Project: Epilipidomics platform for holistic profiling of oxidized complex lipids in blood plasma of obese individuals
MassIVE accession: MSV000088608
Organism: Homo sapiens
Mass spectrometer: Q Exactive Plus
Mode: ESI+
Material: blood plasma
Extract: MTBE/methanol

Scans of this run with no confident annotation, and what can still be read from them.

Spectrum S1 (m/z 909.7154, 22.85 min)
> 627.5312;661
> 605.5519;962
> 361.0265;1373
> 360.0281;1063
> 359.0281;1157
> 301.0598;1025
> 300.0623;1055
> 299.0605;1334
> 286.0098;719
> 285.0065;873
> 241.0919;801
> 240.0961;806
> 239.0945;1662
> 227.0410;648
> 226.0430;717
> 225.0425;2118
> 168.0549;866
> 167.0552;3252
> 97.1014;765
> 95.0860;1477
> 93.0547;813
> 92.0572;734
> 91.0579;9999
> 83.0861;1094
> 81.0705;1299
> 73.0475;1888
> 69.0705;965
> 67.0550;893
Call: Fragments with one fitting formula: 97.1014 C7H13+, 95.0860 C7H11+, 93.0547 C3H9O3+, 83.0861 C6H11+, 81.0705 C6H9+, 69.0705 C5H9+, 67.0550 C5H7+.

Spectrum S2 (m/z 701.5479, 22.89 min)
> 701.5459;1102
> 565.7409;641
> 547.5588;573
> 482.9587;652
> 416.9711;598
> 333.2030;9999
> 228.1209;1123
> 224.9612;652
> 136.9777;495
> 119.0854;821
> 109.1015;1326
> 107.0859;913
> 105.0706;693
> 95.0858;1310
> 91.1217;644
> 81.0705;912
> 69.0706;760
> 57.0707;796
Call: Fragments with one fitting formula: 109.1015 C8H13+, 107.0859 C8H11+, 105.0706 C8H9+, 95.0858 C7H11+, 81.0705 C6H9+, 69.0706 C5H9+.

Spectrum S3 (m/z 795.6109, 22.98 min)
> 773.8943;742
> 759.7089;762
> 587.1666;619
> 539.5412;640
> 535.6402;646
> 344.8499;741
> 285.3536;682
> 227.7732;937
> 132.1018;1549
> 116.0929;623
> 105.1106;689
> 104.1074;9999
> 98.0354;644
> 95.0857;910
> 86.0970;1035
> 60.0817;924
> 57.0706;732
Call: Fragments with one fitting formula: 104.1074 C5H14NO+, 98.0354 C3H4N3O+, 95.0857 C7H11+, 86.0970 C5H12N+.

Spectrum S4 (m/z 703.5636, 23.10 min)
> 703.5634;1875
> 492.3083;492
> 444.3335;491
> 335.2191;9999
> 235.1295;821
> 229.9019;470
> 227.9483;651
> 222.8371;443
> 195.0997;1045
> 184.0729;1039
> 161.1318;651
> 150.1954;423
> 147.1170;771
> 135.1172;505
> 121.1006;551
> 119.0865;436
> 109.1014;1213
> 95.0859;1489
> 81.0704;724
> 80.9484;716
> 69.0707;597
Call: Ion formula probably C45H76NaO4+.

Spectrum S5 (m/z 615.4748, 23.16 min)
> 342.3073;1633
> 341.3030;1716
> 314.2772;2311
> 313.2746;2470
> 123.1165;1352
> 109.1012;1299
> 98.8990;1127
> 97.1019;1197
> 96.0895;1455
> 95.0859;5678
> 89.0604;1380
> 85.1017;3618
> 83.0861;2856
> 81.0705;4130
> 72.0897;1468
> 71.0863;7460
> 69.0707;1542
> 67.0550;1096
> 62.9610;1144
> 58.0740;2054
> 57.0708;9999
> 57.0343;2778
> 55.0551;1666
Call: Fragments with one fitting formula: 109.1012 C8H13+, 97.1019 C7H13+, 95.0859 C7H11+, 89.0604 C4H9O2+, 85.1017 C6H13+, 83.0861 C6H11+, 81.0705 C6H9+, 67.0550 C5H7+.

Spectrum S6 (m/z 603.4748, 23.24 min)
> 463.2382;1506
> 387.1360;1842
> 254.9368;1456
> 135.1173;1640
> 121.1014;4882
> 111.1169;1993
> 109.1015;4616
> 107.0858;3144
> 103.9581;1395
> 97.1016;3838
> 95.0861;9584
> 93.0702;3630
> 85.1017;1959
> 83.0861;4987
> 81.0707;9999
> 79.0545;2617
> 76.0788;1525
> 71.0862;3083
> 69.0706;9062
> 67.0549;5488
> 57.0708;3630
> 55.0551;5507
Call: Fragments with one fitting formula: 135.1173 C10H15+, 121.1014 C9H13+, 111.1169 C8H15+, 109.1015 C8H13+, 107.0858 C8H11+, 97.1016 C7H13+, 95.0861 C7H11+, 93.0702 C7H9+, 85.1017 C6H13+, 83.0861 C6H11+, 79.0545 C6H7+, 71.0862 C5H11+, 69.0706 C5H9+, 67.0549 C5H7+.

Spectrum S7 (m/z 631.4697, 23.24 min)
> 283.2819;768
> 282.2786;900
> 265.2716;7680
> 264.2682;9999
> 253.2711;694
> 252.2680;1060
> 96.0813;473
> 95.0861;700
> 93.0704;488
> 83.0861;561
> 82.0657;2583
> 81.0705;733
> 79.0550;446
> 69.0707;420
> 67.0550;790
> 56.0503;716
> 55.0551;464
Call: Fragments with one fitting formula: 95.0861 C7H11+, 83.0861 C6H11+, 82.0657 C5H8N+, 81.0705 C6H9+, 67.0550 C5H7+.

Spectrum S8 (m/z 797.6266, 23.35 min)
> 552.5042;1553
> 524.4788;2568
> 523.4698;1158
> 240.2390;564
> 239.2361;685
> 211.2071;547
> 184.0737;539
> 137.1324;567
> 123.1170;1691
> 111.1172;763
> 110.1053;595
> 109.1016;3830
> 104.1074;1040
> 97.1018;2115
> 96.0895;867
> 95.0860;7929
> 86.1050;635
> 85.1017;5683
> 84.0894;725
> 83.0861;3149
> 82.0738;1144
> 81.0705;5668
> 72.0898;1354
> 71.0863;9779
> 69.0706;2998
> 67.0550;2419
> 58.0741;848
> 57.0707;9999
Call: Fragments with one fitting formula: 123.1170 C9H15+, 111.1172 C8H15+, 109.1016 C8H13+, 104.1074 C5H14NO+, 97.1018 C7H13+, 95.0860 C7H11+, 85.1017 C6H13+, 83.0861 C6H11+, 81.0705 C6H9+, 71.0863 C5H11+, 69.0706 C5H9+, 67.0550 C5H7+.

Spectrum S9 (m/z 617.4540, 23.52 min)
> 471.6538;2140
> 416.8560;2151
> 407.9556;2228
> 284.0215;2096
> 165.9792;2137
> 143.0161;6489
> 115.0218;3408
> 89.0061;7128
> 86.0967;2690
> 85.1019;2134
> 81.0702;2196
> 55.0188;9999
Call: Fragments with one fitting formula: 86.0967 C5H12N+, 85.1019 C6H13+, 81.0702 C6H9+.

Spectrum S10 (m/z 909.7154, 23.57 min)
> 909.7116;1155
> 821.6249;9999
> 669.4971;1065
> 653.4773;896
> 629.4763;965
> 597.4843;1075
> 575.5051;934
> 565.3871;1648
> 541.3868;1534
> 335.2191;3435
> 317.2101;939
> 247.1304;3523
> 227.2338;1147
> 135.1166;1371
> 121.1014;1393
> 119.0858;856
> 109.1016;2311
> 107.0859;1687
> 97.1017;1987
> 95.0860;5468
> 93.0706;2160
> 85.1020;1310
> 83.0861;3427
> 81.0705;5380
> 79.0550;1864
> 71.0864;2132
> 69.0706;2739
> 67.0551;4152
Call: Ion formula probably C55H98NaO8+.
Peaks:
67.0551 C5H7+
69.0706 C5H9+
71.0864 C5H11+
79.0550 C6H7+
81.0705 C6H9+
83.0861 C6H11+
85.1020 C6H13+
93.0706 C7H9+
95.0860 C7H11+
97.1017 C7H13+
107.0859 C8H11+
109.1016 C8H13+
119.0858 C9H11+
121.1014 C9H13+
135.1166 C10H15+
317.2101 C18H30NaO3+
565.3871 C34H54NaO5+
575.5051 C37H67O4+
629.4763 C37H66NaO6+
653.4773 C39H66NaO6+
909.7116 precursor

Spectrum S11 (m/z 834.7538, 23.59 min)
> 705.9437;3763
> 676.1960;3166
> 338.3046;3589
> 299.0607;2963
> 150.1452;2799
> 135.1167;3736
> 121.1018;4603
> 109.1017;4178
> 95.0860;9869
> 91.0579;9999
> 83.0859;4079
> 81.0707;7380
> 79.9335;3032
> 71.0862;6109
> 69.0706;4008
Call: The ion is C52H100NO6+.
Peaks:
69.0706 C5H9+
71.0862 C5H11+
81.0707 C6H9+
83.0859 C6H11+
95.0860 C7H11+
109.1017 C8H13+
121.1018 C9H13+
135.1167 C10H15+

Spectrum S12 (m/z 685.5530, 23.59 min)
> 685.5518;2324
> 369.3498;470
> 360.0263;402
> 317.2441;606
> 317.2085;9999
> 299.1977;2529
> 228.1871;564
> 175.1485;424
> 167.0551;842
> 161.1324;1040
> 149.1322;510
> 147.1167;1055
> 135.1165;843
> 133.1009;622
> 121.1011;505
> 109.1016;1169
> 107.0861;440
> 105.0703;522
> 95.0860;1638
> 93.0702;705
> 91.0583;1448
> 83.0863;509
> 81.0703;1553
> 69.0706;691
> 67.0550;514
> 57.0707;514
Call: Ion formula probably C45H74NaO3+.

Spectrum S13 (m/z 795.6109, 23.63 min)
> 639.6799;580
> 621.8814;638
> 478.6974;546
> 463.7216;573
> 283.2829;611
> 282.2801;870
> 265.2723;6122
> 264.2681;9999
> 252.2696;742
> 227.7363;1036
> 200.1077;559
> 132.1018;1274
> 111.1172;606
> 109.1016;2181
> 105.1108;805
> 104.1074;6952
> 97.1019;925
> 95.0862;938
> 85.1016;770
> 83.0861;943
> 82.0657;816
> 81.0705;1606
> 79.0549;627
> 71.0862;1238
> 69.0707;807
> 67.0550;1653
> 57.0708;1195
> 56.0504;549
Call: Fragments with one fitting formula: 111.1172 C8H15+, 109.1016 C8H13+, 104.1074 C5H14NO+, 97.1019 C7H13+, 95.0862 C7H11+, 85.1016 C6H13+, 83.0861 C6H11+, 82.0657 C5H8N+, 81.0705 C6H9+, 79.0549 C6H7+, 71.0862 C5H11+.

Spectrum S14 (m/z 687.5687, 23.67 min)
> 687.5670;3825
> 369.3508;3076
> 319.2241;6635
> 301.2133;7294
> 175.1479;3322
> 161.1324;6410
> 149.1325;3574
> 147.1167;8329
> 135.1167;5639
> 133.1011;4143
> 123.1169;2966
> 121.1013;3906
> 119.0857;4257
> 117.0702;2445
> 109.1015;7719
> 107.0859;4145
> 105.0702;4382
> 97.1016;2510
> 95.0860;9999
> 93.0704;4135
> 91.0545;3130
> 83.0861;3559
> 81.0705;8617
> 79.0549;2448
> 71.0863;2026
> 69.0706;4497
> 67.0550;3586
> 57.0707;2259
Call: Ion formula probably C45H76NaO3+. A better scan would help confirm this.
Peaks:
57.0707 C4H9+
67.0550 C5H7+
69.0706 C5H9+
71.0863 C5H11+
79.0549 C6H7+
81.0705 C6H9+
83.0861 C6H11+
91.0545 C7H7+
93.0704 C7H9+
95.0860 C7H11+
97.1016 C7H13+
105.0702 C8H9+
107.0859 C8H11+
109.1015 C8H13+
117.0702 C9H9+
119.0857 C9H11+
121.1013 C9H13+
123.1169 C9H15+
133.1011 C10H13+
135.1167 C10H15+
147.1167 C11H15+
149.1325 C11H17+
161.1324 C12H17+
175.1479 C13H19+
687.5670 precursor

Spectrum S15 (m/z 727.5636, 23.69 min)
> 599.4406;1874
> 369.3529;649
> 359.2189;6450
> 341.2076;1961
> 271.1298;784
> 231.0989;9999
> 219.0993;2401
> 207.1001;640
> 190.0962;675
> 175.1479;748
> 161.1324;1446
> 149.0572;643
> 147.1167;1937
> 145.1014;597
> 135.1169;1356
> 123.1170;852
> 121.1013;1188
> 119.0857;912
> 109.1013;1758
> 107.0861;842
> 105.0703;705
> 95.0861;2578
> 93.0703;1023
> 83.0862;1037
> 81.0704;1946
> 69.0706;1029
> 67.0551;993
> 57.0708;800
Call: Ion formula probably C47H76NaO4+.

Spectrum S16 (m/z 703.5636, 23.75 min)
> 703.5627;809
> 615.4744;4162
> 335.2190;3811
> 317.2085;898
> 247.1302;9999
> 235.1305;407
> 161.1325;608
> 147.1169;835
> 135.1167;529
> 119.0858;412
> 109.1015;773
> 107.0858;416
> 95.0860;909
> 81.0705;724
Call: Ion formula probably C45H76NaO4+.

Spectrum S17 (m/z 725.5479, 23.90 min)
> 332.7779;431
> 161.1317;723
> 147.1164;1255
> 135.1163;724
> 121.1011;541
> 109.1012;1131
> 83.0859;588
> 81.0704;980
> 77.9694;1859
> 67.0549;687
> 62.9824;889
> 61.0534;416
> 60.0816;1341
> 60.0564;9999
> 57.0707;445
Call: Fragments with one fitting formula: 109.1012 C8H13+, 83.0859 C6H11+, 81.0704 C6H9+, 67.0549 C5H7+.

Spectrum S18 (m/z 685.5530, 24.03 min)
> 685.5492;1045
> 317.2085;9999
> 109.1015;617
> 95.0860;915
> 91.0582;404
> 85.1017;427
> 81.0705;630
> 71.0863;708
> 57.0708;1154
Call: Ion formula probably C45H74NaO3+.

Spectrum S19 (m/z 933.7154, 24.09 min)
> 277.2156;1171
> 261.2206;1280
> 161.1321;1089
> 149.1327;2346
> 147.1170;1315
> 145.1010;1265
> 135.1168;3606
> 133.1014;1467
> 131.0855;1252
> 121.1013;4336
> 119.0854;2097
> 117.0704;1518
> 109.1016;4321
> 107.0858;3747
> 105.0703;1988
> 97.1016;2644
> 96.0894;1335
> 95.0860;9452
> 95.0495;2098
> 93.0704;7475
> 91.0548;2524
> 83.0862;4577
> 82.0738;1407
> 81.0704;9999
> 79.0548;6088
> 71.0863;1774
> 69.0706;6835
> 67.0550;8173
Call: Fragments with one fitting formula: 149.1327 C11H17+, 147.1170 C11H15+, 133.1014 C10H13+, 121.1013 C9H13+, 117.0704 C9H9+, 109.1016 C8H13+, 107.0858 C8H11+, 105.0703 C8H9+, 97.1016 C7H13+, 95.0860 C7H11+, 95.0495 C6H7O+, 93.0704 C7H9+, 91.0548 C7H7+, 83.0862 C6H11+, 81.0704 C6H9+, 79.0548 C6H7+, 71.0863 C5H11+, 69.0706 C5H9+.
